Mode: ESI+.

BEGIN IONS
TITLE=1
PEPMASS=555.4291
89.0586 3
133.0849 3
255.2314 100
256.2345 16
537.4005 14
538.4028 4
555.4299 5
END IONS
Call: Ion formula probably C29H61O9+. What was isolated is the M+2 isotope of that ion. tR 6.9 min.

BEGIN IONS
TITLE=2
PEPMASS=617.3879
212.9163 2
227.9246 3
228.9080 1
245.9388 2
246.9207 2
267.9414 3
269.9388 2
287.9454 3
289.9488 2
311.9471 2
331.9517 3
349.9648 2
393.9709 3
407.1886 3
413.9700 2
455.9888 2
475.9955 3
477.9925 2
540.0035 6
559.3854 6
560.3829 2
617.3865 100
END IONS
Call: Ion formula probably C30H58NaO11+. This scan alone may not settle the call. tR 6.9 min.

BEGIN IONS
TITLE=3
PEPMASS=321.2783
79.0528 5 C6H7+
81.0690 9 C6H9+
83.0790 3
85.0636 2 C5H9O+
87.0430 4 C4H7O2+
93.0688 5 C7H9+
95.0868 13
97.0997 2 C7H13+
107.0842 3 C8H11+
109.0979 3
113.0598 9 C6H9O2+
121.1007 6 C9H13+
127.0781 2
131.0848 4 C10H11+ (C11H26O2 lost)
133.1002 6 C10H13+ (C11H24O2 lost)
135.1163 3 C10H15+ (C11H22O2 lost)
141.9873 2
148.1153 3
149.1310 5 C11H17+ (C10H20O2 lost)
151.1119 4
161.1305 5
321.2784 100 C21H37O2+ precursor
END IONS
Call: Ion formula C21H37O2+; adduct and structure open. tR 6.8 min.
Ranked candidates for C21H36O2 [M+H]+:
- pregnanediol, CC(O)C1CCC2C3CCC4CC(O)CCC4(C)C3CCC12C, p=0.30
- CC(O)C1CCC2C3CCC4CC(C)(O)CCC4C3CCC12C, p=0.07
- not listed, p=0.63

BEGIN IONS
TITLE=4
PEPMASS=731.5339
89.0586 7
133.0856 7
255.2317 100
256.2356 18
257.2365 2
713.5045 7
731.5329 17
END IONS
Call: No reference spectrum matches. No formula scored well. By mass alone: 133.0856 C6H13O3+, 89.0586 C4H9O2+. tR 6.9 min.

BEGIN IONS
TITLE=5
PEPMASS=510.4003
133.0852 2
255.2317 100 C16H31O2+
256.2350 16
493.3736 15 C26H53O8+ (NH3 lost)
494.3761 4
510.3985 9 C26H56NO8+ precursor
END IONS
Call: [M+NH4]+ of C26H52O8; a weak lead is CCCCCCCCCCCCCC(=O)OCCOCCOCCOCCOCCOCCO or something close to it. Class: Fatty Acyls. tR 6.9 min.
Ranked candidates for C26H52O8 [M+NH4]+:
- CCCCCCCCCCCCCC(=O)OCCOCCOCCOCCOCCOCCO, p=0.60
- not listed, p=0.40

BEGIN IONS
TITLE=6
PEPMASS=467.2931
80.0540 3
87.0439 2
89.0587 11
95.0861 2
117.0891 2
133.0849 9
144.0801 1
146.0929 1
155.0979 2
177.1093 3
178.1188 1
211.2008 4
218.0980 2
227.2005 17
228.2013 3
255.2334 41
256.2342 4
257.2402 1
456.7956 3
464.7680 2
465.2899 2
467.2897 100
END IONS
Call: Ion formula probably C28H39N2O4+. This scan alone may not settle the call. tR 6.8 min.

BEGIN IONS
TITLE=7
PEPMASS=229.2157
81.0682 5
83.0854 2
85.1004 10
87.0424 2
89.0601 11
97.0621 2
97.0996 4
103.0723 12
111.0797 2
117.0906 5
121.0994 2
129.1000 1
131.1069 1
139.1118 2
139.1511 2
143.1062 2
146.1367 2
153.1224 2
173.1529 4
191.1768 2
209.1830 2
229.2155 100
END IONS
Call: Ion formula C14H29O2+; adduct and structure open. tR 6.9 min.

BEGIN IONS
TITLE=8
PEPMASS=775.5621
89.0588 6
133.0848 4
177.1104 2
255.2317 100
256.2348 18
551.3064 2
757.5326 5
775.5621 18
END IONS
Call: Ion formula probably C39H81O14+. What was isolated is the M+2 isotope of that ion. tR 6.8 min.

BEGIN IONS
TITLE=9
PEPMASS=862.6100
89.0590 6 C4H9O2+
133.0846 7 C6H13O3+
177.1127 3
255.2316 100 C16H31O2+
256.2353 18
845.5849 3
862.6103 39 C42H88NO16+ precursor
END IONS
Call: [M+NH4]+ of C42H84O16; probably CCCCCCCCCCCCCC(=O)OCCOCCOCCOCCOCCOCCOCCOCCOCCOCCOCCOCCOCCOCCO or a near isomer. Class: Fatty Acyls. tR 6.8 min.
Ranked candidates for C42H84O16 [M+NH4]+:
- CCCCCCCCCCCCCC(=O)OCCOCCOCCOCCOCCOCCOCCOCCOCCOCCOCCOCCOCCOCCO, p=0.78
- not listed, p=0.22

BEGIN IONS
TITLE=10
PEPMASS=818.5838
89.0585 5 C4H9O2+
133.0854 8 C6H13O3+
177.1104 2
255.2313 100 C16H31O2+
256.2352 17
801.5607 3
818.5818 38 C40H84NO15+ precursor
END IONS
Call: [M+NH4]+ of C40H80O15; probably CCCCCCCCCCCCCC(=O)OCCOCCOCCOCCOCCOCCOCCOCCOCCOCCOCCOCCOCCO or a near isomer. tR 6.8 min.
Ranked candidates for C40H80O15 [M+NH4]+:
- CCCCCCCCCCCCCC(=O)OCCOCCOCCOCCOCCOCCOCCOCCOCCOCCOCCOCCOCCO, p=0.78
- not listed, p=0.22

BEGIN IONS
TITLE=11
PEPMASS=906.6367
89.0586 8 C4H9O2+
133.0849 11 C6H13O3+
177.1101 3
255.2310 100 C16H31O2+
256.2346 22
299.2602 3
889.6179 2
906.6352 41 C44H92NO17+ precursor
END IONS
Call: [M+NH4]+ of C44H88O17; probably CCCCCCCCCCCCCC(=O)OCCOCCOCCOCCOCCOCCOCCOCCOCCOCCOCCOCCOCCOCCOCCO or a near isomer. Class: Fatty Acyls. tR 6.8 min.
Ranked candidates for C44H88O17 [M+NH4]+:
- CCCCCCCCCCCCCC(=O)OCCOCCOCCOCCOCCOCCOCCOCCOCCOCCOCCOCCOCCOCCOCCO, p=0.78
- not listed, p=0.22

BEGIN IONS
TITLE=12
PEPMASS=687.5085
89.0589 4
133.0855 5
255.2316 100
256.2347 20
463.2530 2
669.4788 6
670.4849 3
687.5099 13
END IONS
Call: Ion formula probably C35H73O12+. What was isolated is the M+2 isotope of that ion. tR 6.8 min.

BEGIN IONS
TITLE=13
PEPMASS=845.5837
89.0585 7 C4H9O2+
133.0856 7 C6H13O3+
177.1128 3
221.1414 2
255.2311 100 C16H31O2+
256.2336 18
257.2424 2
387.3098 2
841.5258 3
843.5183 2
845.5848 16 C42H85O16+ precursor
END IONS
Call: [M+H]+ of C42H84O16; a weak lead is CCCCCCCCCCCCCC(=O)OCCOCCOCCOCCOCCOCCOCCOCCOCCOCCOCCOCCOCCOCCO or something close to it. tR 6.8 min.
Ranked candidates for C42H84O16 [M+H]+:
- CCCCCCCCCCCCCC(=O)OCCOCCOCCOCCOCCOCCOCCOCCOCCOCCOCCOCCOCCOCCO, p=0.62
- not listed, p=0.38

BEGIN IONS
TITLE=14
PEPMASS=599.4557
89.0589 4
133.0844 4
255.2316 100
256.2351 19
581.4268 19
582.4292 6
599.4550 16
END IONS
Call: Ion formula probably C31H65O10+. What was isolated is the M+2 isotope of that ion. tR 6.9 min.

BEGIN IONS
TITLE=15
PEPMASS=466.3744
89.0577 2
255.2316 100 C16H31O2+
256.2346 16
449.3474 14 C24H49O7+ (NH3 lost)
450.3482 3
466.3716 3 C24H52NO7+ precursor
END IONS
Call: [M+NH4]+ of C24H48O7; a weak lead is CCCCCCCCCCCCCC(=O)OCCOCCOCCOCCOCCO or something close to it. Class: Fatty Acyls. tR 7.0 min.
Ranked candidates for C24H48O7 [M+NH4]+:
- CCCCCCCCCCCCCC(=O)OCCOCCOCCOCCOCCO, p=0.67
- not listed, p=0.33

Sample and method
Organism: Homo sapiens
MS platform: maXis impact HD
Preparation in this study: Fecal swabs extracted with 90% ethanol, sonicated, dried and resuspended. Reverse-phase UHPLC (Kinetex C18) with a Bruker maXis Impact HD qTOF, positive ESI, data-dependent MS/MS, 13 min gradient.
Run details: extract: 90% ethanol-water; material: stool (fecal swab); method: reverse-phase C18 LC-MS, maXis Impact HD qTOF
Dataset: American Gut Phase 1 - Metabolomics
Keywords: human, stool, fecal, metabolome
